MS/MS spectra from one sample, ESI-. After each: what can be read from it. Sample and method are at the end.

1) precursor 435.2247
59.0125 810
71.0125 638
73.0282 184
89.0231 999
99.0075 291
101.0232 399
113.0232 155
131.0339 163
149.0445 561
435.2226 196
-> Ranked ion formulas (unconfirmed): C21H31N4O6-, score 0.21. Collision energy 27.5.

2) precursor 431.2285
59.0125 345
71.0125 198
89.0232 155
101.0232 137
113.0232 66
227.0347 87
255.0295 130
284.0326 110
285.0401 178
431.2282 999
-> Not annotated. Collision energy 27.5.

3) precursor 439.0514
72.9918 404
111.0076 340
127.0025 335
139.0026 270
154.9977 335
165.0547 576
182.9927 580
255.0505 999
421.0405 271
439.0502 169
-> Losses from the precursor: H2O to 421.0405. Ranked ion formulas (unconfirmed): C12H16N4O12P-, score 0.18. Collision energy 27.5.

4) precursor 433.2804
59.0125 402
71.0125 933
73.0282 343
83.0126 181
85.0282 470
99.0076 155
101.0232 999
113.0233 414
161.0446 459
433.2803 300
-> Likely formula C22H42O8 ([M-H]-, ion C22H41O8-). Collision energy 27.5.

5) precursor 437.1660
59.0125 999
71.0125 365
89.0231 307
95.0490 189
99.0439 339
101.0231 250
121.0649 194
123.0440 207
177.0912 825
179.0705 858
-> Likely formula C18H30O12 ([M-H]-, ion C18H29O12-). Collision energy 27.5.

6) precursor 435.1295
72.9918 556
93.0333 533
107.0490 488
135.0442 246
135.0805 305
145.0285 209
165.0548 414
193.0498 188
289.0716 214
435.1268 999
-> Losses from the precursor: C6H10O4 to 289.0716. Collision energy 27.5.

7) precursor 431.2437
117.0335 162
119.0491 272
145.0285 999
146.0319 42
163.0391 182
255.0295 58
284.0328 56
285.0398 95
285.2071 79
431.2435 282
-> No annotation. Collision energy 27.5.

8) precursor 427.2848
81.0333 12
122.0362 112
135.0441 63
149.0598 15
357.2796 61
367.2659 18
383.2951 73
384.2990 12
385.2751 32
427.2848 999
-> Losses from the precursor: C2H2O to 385.2751, CO2 to 383.2951. Fragments with one fitting formula: 122.0362 C5H4N3O-. Collision energy 27.5.

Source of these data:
Species named by the depositors: Cheniella glauca
Acquired on: Q Exactive
Project: Reference metabolome of Cheniella glauca, several tissues, redundant spectra removed
